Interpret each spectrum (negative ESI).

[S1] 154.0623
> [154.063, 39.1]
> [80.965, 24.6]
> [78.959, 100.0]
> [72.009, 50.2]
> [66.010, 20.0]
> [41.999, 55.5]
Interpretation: Composition C6H8N3O2-; not identified further. The spectrum may be mixed. It comes off at 4.6 min. Collision energy 30.

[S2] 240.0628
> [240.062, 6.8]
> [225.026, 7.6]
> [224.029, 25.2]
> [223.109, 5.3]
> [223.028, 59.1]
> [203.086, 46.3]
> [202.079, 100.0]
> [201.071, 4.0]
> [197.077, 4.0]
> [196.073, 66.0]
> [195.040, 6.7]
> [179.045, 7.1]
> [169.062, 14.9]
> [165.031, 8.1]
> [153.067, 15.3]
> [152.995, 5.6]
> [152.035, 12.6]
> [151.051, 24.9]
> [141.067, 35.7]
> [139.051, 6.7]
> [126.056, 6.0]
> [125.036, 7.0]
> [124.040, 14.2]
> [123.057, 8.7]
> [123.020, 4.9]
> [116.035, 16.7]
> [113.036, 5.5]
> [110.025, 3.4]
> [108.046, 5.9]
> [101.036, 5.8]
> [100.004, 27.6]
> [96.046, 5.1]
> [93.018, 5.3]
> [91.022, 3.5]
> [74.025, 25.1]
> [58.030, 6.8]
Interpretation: Precursor loses CO2 to 196.073. Low-mass fragments fit 153.067 C7H9N2O2-, 141.067 C6H9N2O2-, 116.035 C4H6NO3-, 100.004 C3H2NO3-, 74.025 C2H4NO2-. Possible markers: 74.025 (glycinate). It comes off at 4.6 min. Collision energy 30.

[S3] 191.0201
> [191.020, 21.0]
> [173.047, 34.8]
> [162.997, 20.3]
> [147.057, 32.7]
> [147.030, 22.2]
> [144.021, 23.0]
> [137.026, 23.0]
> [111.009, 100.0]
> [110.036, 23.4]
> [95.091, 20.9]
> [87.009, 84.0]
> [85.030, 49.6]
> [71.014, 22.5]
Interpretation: Precursor loses CO2 to 147.030. Tentatively Citric acid, O=C(O)CC(O)(CC(=O)O)C(=O)O or a related isomer (C6H8O7, [M-H]-). It comes off at 4.6 min. Collision energy 30.
Ranked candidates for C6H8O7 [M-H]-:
  0.43 Citric acid, O=C(O)CC(O)(CC(=O)O)C(=O)O
  0.05 2-(dioxiran-3-ylmethyl)-2-hydroxybutanedioic acid, O=C(O)CC(O)(CC1OO1)C(=O)O
  0.52 not listed

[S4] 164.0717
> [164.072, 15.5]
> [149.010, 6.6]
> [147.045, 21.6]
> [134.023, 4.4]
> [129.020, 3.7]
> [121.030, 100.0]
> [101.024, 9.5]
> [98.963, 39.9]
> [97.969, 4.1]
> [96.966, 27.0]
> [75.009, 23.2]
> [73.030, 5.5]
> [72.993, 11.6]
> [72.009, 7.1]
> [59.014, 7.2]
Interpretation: Tentatively Phenylalanine, NC(Cc1ccccc1)C(=O)O or a related isomer (C9H11NO2, [M-H]-). The spectrum may be mixed. It comes off at 4.6 min. Collision energy 30.
Ranked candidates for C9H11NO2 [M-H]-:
  0.47 Phenylalanine, NC(Cc1ccccc1)C(=O)O
  0.53 not listed

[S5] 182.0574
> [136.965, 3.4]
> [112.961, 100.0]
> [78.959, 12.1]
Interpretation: Tentative composition C7H8N3O3-. This ion alone may not settle the call. Some main peaks are unassigned, so the spectrum may be mixed. The spectrum may be mixed. It comes off at 4.6 min. Collision energy 30.

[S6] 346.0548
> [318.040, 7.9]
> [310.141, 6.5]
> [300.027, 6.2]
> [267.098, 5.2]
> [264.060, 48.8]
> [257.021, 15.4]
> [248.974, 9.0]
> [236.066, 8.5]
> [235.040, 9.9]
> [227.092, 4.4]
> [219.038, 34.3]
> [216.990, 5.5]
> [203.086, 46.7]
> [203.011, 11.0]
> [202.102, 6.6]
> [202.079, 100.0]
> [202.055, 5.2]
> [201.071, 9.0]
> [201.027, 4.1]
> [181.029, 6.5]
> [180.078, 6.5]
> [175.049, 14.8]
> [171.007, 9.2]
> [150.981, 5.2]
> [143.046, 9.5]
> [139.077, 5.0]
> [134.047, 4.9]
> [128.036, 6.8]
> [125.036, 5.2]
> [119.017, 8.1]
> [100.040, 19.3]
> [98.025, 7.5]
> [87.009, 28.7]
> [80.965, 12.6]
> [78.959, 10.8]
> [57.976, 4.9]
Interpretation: Tentative composition C10H13N5O7P-. This scan alone may not settle the call. The spectrum may be mixed. It comes off at 4.7 min. Collision energy 30.

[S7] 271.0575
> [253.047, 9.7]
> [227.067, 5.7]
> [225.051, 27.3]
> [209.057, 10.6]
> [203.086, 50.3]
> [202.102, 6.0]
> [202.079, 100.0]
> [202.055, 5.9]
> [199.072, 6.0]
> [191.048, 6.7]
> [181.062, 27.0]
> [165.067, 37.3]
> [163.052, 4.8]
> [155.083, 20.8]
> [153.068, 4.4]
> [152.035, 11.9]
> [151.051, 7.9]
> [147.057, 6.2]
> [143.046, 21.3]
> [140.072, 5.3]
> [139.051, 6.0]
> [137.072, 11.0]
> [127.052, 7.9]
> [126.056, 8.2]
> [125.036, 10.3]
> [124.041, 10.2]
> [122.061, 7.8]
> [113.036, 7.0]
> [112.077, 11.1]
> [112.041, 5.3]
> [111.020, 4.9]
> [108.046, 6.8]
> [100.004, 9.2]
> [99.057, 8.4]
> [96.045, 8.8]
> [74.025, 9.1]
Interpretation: Precursor loses CH2O2 to 225.051. Composition C10H11N2O7-; not identified further. Class: Carboxylic acids and derivatives. It comes off at 4.7 min. Collision energy 30.

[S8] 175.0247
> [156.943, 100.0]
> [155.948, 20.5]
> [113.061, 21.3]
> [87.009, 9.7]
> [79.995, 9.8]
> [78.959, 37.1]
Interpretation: Reads as inorganic or metal-containing ion. The spectrum may be mixed. It comes off at 4.6 min. Collision energy 30.

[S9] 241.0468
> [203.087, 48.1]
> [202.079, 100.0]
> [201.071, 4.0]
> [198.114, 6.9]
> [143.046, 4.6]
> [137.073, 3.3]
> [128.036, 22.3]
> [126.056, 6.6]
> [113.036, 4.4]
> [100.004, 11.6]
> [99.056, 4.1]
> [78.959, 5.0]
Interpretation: Composition C9H9N2O6-; not identified further. This scan alone may not settle the call. Some main peaks are unassigned, so the spectrum may be mixed. It comes off at 4.6 min. Collision energy 30.

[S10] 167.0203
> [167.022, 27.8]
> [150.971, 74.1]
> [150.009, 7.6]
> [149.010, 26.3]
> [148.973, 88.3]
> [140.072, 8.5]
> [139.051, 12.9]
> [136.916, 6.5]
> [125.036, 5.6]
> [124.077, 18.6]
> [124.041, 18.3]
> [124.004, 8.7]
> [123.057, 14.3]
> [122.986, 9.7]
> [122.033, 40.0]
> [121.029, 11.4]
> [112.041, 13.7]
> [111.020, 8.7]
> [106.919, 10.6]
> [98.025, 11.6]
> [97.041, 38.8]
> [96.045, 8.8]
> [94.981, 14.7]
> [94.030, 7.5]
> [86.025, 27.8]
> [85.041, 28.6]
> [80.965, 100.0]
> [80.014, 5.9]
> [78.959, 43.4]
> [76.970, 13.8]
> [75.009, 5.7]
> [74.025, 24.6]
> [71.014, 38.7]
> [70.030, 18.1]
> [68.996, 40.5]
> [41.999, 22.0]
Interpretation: Reads as inorganic or metal-containing ion. This scan alone may not settle the call. The spectrum may be mixed. It comes off at 4.6 min. Collision energy 30.

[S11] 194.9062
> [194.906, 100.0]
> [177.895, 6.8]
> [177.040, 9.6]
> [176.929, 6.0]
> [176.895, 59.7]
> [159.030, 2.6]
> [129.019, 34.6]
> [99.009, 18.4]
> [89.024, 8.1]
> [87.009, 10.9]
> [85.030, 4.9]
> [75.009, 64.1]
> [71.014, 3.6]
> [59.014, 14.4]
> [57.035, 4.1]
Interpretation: Precursor loses H2O to 176.895. The spectrum may be mixed. It comes off at 4.6 min. Collision energy 30.

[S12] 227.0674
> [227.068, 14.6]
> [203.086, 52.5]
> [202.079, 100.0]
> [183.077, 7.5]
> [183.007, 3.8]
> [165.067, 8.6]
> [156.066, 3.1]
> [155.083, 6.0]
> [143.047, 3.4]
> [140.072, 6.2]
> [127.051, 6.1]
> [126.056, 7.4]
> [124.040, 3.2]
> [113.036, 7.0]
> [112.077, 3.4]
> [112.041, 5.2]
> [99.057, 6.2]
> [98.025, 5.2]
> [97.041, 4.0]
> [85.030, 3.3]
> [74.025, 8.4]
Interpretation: Tentative composition C9H11N2O5-. This spectrum alone may not be enough to confirm it. Some main peaks are unassigned, so the spectrum may be mixed. It comes off at 4.6 min. Collision energy 30.

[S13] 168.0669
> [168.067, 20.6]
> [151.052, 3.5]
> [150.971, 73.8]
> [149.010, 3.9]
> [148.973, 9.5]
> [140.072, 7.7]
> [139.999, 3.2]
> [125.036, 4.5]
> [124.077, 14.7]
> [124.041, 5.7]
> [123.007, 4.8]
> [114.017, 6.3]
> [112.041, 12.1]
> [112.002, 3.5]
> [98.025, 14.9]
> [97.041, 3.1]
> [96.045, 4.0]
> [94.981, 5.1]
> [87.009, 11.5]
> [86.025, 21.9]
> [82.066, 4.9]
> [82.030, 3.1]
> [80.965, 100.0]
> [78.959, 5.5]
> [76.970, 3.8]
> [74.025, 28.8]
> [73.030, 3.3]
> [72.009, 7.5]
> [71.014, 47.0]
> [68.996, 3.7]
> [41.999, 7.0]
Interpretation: Tentative composition C8H10NO3-. The spectrum may be mixed. It comes off at 4.6 min. Collision energy 30.

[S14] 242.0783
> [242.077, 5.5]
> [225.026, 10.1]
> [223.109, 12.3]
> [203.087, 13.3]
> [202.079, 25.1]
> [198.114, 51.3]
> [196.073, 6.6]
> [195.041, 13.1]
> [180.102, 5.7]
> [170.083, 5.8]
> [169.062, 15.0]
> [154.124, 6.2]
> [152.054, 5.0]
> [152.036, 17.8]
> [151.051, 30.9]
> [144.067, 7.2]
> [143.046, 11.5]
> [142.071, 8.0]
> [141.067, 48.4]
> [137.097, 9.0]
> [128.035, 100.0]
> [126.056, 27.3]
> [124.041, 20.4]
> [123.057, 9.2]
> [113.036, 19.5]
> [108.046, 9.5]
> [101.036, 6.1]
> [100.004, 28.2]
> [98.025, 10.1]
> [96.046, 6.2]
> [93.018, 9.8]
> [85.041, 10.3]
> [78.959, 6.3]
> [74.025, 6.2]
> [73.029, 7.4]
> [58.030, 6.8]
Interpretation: Tentative composition C9H12N3O5-. The spectrum may be mixed. It comes off at 4.6 min. Collision energy 30.

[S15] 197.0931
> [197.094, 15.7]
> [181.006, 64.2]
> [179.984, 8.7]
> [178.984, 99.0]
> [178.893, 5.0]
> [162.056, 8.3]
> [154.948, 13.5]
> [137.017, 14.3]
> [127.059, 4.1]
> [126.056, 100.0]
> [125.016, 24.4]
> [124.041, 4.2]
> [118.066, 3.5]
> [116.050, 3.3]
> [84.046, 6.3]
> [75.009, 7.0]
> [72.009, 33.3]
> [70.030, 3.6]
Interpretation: Low-mass fragments fit 126.056 C6H8NO2-, 84.046 C4H6NO-, 75.009 C2H3O3-, 72.009 C2H2NO2-. The spectrum may be mixed. It comes off at 4.6 min. Collision energy 30.

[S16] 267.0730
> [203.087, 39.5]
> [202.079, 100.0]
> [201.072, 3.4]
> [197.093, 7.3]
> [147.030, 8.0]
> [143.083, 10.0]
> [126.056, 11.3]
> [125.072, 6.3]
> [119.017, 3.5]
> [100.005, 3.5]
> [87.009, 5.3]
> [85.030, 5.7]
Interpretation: Low-mass fragments fit 147.030 C5H7O5-, 143.083 C6H11N2O2-, 126.056 C6H8NO2-, 125.072 C6H9N2O-, 85.030 C4H5O2-. It comes off at 4.6 min. Collision energy 30.

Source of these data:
Acquired on: Thermo Orbitrap Exploris 120
Study design: Untargeted metabolomics of wild-type and CRISPR TIGAR-knockout HT-29 Cl.16E goblet-like colon cells grown in bicarbonate-free DMEM with dialyzed serum. The design compares knockout with wild type, three biological replicates each, to see effects on the pentose phosphate pathway.
Sample metadata: run type: pooled QC; material: Tumor cells; chromatography: HILIC; ACQUITY UPLC BEH Amide (150 x 2.1 mm, 1.7 μm)
Dataset: Comparative Untargeted Metabolomics of TIGAR-Knockout and Control HT29 CL.16E Cells
